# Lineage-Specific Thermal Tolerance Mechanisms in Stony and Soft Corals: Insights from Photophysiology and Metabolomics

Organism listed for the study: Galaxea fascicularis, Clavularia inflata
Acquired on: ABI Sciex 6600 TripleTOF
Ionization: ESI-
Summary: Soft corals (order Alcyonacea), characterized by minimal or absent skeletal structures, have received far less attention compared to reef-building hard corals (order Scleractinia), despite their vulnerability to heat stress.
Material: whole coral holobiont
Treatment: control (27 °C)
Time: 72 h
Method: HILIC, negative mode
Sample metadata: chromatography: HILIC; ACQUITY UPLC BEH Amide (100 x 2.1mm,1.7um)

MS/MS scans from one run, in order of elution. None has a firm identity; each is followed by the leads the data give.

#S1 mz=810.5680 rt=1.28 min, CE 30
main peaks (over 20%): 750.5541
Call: Ion C45H80NO11-, likely [M+CH3COO]- of C43H77NO9; structure open. (p = 0.79).
Peak assignments: 750.5541 = C43H76NO9- (loss of C2H4O2)

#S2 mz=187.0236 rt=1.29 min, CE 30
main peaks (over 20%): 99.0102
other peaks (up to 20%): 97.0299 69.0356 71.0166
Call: Ion formula probably C7H7O6-. This ion alone may not settle the call.

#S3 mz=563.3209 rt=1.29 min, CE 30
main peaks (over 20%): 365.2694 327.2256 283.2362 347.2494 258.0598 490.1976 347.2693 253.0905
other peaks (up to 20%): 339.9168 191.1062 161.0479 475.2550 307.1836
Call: Ion formula probably C31H47O9-. A better scan would help confirm this. Much of the strong signal is not assigned to this ion.

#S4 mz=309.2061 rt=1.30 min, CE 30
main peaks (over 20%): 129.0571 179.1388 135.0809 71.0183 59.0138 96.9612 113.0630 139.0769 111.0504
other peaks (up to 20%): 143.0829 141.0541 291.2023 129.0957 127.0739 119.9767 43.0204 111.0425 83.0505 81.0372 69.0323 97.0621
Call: Ion formula probably C18H29O4-.

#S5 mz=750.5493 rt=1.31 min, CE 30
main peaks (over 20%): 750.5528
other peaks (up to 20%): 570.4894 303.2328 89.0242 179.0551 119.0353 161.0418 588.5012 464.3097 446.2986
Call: Ion formula probably C43H76NO9-. This ion alone may not settle the call. (p = 0.51).
Peak assignments: 89.0242 = C3H5O3-; 119.0353 = C4H7O4-; 179.0551 = C6H11O6-; 303.2328 = C20H31O2-; 570.4894 = C37H64NO3-; 588.5012 = C37H66NO4-; 750.5528 = C43H76NO9- precursor

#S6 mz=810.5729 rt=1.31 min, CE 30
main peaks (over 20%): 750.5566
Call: Ion C45H80NO11-, likely [M+CH3COO]- of C43H77NO9; structure open. (p = 0.79).
Peak assignments: 750.5566 = C43H76NO9- (loss of C2H4O2)

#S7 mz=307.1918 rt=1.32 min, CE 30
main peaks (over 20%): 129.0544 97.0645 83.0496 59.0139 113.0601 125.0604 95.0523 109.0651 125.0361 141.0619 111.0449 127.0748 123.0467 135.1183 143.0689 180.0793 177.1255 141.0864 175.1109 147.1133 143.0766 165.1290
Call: Ion formula probably C18H27O4-. A better scan would help confirm this.

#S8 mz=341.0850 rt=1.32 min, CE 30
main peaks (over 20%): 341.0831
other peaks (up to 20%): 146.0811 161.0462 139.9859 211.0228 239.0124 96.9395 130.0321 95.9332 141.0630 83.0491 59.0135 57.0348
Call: By mass alone: 59.0135 C2H3O2-, 57.0348 C3H5O-. Formula: undetermined. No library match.

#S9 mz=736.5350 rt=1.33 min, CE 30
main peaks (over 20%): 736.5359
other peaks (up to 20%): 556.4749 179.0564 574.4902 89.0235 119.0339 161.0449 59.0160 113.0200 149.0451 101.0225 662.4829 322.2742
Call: Ion formula probably C42H74NO9-. Class: Sphingolipids. (p = 0.84).
Peak assignments: 89.0235 = C3H5O3-; 149.0451 = C5H9O5-; 161.0449 = C6H9O5-; 179.0564 = C6H11O6-; 322.2742 = C20H36NO2-; 556.4749 = C36H62NO3-; 736.5359 = C42H74NO9- precursor

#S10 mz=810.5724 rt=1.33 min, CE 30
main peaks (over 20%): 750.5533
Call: Ion C45H80NO11-, likely [M+CH3COO]- of C43H77NO9; structure open. (p = 0.79).
Peak assignments: 750.5533 = C43H76NO9- (loss of C2H4O2)

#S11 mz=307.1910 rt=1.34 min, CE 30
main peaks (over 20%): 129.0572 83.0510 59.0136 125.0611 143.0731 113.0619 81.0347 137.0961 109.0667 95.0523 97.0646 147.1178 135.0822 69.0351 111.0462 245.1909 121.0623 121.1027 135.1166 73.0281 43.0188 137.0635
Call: Ion formula C18H27O4-; adduct and structure open.

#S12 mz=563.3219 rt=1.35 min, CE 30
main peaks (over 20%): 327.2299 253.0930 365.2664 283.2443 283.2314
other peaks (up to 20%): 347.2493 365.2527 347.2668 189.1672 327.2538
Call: Ion formula probably C31H47O9-. A better scan would help confirm this.

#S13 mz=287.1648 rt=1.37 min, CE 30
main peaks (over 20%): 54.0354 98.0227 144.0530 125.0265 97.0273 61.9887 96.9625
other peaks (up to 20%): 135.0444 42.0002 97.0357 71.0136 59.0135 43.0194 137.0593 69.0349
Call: By mass alone: 71.0136 C3H3O2-, 59.0135 C2H3O2-, 54.0354 C3H4N-, 43.0194 C2H3O-. Formula: undetermined. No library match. The spectrum may be mixed.

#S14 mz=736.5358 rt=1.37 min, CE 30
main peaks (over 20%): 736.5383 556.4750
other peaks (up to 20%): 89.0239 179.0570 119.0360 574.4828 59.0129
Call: Likely the lipid HexCer 36:4;O3 (C42H75NO9, [M-H]-). (p = 0.80).
Peak assignments: 59.0129 = C2H3O2-; 89.0239 = C3H5O3-; 179.0570 = C6H11O6-; 556.4750 = C36H62NO3-; 574.4828 = C36H64NO4-; 736.5383 = C42H74NO9- precursor

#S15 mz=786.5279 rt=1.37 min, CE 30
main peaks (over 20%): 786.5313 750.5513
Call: Ion formula probably C43H77ClNO9-. (p = 0.68).
Peak assignments: 750.5513 = C43H76NO9- (loss of HCl); 786.5313 = C43H77ClNO9- precursor

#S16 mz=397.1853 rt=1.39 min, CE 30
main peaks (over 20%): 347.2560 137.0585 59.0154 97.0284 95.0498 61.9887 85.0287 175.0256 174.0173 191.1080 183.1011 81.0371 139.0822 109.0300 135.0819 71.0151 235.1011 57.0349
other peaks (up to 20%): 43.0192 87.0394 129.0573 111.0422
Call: Ion formula probably C20H29O8-. A better scan would help confirm this.

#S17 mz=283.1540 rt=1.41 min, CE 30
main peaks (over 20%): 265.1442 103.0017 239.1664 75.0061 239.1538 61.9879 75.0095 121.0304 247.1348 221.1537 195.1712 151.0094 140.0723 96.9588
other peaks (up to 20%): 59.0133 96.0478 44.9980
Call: Ion formula probably C15H23O5-. A better scan would help confirm this. The spectrum may be mixed.

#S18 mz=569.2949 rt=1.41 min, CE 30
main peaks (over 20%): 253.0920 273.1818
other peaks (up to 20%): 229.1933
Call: A weak lead: MGMG 18:5, C27H42O9, [M+CH3COO]-. This ion alone may not settle the call. (p = 0.56).
Peak assignments: 253.0920 = C9H17O8-

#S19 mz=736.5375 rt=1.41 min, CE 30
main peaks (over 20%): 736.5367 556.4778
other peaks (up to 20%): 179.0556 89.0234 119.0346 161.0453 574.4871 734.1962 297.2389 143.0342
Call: Ion formula probably C42H74NO9-.

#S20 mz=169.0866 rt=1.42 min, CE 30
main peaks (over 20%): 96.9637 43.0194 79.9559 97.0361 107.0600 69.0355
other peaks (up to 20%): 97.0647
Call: Ion formula probably C9H13O3-. A better scan would help confirm this. Much of the strong signal is not assigned to this ion.

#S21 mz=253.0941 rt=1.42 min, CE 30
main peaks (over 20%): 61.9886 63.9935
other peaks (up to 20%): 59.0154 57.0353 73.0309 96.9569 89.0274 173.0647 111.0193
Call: Ion formula probably C9H17O8-. Possibly formed in the source. Much of the strong signal is not assigned to this ion.

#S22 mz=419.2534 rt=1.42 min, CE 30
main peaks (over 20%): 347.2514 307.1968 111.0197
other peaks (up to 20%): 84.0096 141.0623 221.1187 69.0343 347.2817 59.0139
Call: By mass alone: 111.0197 C4H3N2O2-, 84.0096 C3H2NO2-, 59.0139 C2H3O2-. Formula: undetermined. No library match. The spectrum may be mixed.
